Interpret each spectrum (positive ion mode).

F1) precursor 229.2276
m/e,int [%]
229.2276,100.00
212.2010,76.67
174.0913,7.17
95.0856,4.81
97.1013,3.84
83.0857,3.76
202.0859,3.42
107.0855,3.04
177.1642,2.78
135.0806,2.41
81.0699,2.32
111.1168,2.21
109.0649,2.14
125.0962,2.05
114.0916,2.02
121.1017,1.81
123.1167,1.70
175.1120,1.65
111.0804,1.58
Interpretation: [M+H]+ of C13H28N2O; a weak lead is 13-aminotridecanamide, NCCCCCCCCCCCCC(N)=O or something close to it. Eluted at 5.3 min.
Candidates for C13H28N2O [M+H]+, with the chance of each: 13-aminotridecanamide, NCCCCCCCCCCCCC(N)=O, p=0.58; something else, p=0.42
Peak formulas, by exact mass: 83.0857: C6H11+ (loss of C7H18N2O); 95.0856: C7H11+ (loss of C6H18N2O); 97.1013: C7H13+ (loss of C6H16N2O); 212.2010: C13H26NO+ (loss of NH3); 229.2276: C13H29N2O+ precursor

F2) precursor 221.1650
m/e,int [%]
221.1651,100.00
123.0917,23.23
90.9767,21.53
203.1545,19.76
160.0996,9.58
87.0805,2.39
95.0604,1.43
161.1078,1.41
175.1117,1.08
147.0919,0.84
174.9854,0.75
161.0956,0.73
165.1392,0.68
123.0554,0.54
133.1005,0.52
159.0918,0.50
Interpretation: Ion C13H21N2O+, likely [M+H]+ of C13H20N2O; structure open. Eluted at 5.5 min.
Peak formulas, by exact mass: 87.0805: C5H11O+ (loss of C8H10N2); 95.0604: C5H7N2+ (loss of C8H14O); 123.0917: C7H11N2+ (loss of C6H10O); 160.0996: C10H12N2+•; 161.1078: C10H13N2+ (loss of C3H8O); 175.1117: C12H15O+ (loss of CH6N2); 203.1545: C13H19N2+ (loss of H2O); 221.1651: C13H21N2O+ precursor

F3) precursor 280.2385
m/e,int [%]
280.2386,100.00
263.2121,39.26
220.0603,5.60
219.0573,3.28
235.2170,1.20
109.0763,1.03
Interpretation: Tentative composition C16H30N3O+. Eluted at 5.5 min.
Peak formulas, by exact mass: 263.2121: C16H27N2O+ (loss of NH3); 280.2386: C16H30N3O+ precursor

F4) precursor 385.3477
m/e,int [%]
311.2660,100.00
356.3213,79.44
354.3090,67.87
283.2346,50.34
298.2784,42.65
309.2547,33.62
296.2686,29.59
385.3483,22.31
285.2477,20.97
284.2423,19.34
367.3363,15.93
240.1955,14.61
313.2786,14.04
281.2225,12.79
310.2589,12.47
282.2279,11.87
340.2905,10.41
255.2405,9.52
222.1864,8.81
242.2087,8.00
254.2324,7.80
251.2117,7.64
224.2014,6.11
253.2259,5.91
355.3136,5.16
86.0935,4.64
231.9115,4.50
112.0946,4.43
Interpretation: Precursor loses H2O to 367.3363, C2H7N to 340.2905. Eluted at 5.7 min.

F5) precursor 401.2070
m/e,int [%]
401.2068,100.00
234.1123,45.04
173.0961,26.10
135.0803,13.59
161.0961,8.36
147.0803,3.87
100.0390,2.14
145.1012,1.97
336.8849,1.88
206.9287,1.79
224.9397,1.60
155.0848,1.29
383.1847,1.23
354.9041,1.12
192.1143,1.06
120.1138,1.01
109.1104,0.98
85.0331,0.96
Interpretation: Ion C22H29N2O5+, likely [M+H]+ of C22H28N2O5; structure open. Eluted at 6.2 min.
Candidates for C22H28N2O5 [M+H]+, with the chance of each: CC(Cc1ccc(OCC2CNC(=O)O2)cc1)NCC(O)COc1ccccc1 (in silico), p=0.20; something else, p=0.80
Peak formulas, by exact mass: 100.0390: C4H6NO2+; 135.0803: C9H11O+; 145.1012: C11H13+; 147.0803: C10H11O+; 161.0961: C11H13O+; 173.0961: C12H13O+; 234.1123: C13H16NO3+ (loss of C9H13NO2); 401.2068: C22H29N2O5+ precursor

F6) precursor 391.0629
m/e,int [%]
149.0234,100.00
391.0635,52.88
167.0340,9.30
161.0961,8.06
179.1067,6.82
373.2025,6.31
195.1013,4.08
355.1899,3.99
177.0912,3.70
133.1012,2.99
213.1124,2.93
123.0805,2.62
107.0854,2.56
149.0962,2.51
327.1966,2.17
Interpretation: Candidate ion formulas, none certain: C11H20O13P+ (75% of fragment height); C16H16NaO10+ (71% of fragment height); C22H15O5S+ (71% of fragment height). Eluted at 7.7 min.

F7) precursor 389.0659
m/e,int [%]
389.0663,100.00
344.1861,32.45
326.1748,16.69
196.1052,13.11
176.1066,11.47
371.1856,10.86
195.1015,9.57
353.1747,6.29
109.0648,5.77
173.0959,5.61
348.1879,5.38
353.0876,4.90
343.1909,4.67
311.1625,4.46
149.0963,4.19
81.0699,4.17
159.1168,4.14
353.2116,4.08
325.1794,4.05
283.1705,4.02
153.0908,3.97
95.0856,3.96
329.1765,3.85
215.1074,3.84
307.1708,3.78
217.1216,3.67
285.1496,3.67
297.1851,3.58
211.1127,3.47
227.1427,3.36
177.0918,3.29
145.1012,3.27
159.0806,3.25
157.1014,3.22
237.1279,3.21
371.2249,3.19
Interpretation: Small ions: 159.1168 C12H15+, 157.1014 C12H13+, 149.0963 C10H13O+, 145.1012 C11H13+, 109.0648 C7H9O+, 95.0856 C7H11+, 81.0699 C6H9+. Eluted at 7.7 min.

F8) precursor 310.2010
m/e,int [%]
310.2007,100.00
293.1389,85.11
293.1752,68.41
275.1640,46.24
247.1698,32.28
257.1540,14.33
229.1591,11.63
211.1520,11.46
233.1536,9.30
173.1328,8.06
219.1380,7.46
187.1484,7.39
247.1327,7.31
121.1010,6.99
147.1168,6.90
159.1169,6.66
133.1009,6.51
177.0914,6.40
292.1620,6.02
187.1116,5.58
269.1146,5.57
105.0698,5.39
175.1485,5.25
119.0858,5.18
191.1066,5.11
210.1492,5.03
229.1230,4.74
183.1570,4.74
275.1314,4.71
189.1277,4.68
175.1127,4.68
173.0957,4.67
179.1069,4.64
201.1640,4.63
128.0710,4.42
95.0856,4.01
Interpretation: Ion C17H28NO4+, likely [M+NH4]+ of C17H24O4; structure open. Eluted at 7.8 min.
Peak formulas, by exact mass: 95.0856: C7H11+; 105.0698: C8H9+; 119.0858: C9H11+ (loss of C8H17NO4); 121.1010: C9H13+ (loss of C8H15NO4); 133.1009: C10H13+ (loss of C7H15NO4); 147.1168: C11H15+ (loss of C6H13NO4); 159.1169: C12H15+ (loss of C5H13NO4); 173.1328: C13H17+ (loss of C4H11NO4); 175.1127: C12H15O+ (loss of C5H13NO3); 175.1485: C13H19+ (loss of C4H9NO4); 177.0914: C11H13O2+ (loss of C6H15NO2); 179.1069: C11H15O2+ (loss of C6H13NO2); 187.1484: C14H19+ (loss of C3H9NO4); 189.1277: C13H17O+ (loss of C4H11NO3); 191.1066: C12H15O2+ (loss of C5H13NO2); 201.1640: C15H21+ (loss of C2H7NO4); 210.1492: C12H20NO2+ (loss of C5H8O2); 219.1380: C14H19O2+ (loss of C3H9NO2); 229.1230: C15H17O2+ (loss of C2H11NO2); 229.1591: C16H21O+ (loss of CH7NO3); 233.1536: C15H21O2+ (loss of C2H7NO2); 247.1327: C15H19O3+ (loss of C2H9NO); 247.1698: C16H23O2+ (loss of CH5NO2); 257.1540: C17H21O2+ (loss of 2 H2O + NH3); 275.1640: C17H23O3+ (loss of H2O + NH3); 293.1752: C17H25O4+ (loss of NH3); 310.2007: C17H28NO4+ precursor

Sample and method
Source given for the study: environmental samples
Instrument: Q Exactive
Preparation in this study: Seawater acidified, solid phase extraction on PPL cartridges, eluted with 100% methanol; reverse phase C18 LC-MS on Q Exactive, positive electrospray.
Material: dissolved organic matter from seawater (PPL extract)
Extract: solid phase extraction (PPL), methanol
Method: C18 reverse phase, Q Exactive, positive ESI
Project: Lab ETNP 2017 and 2018
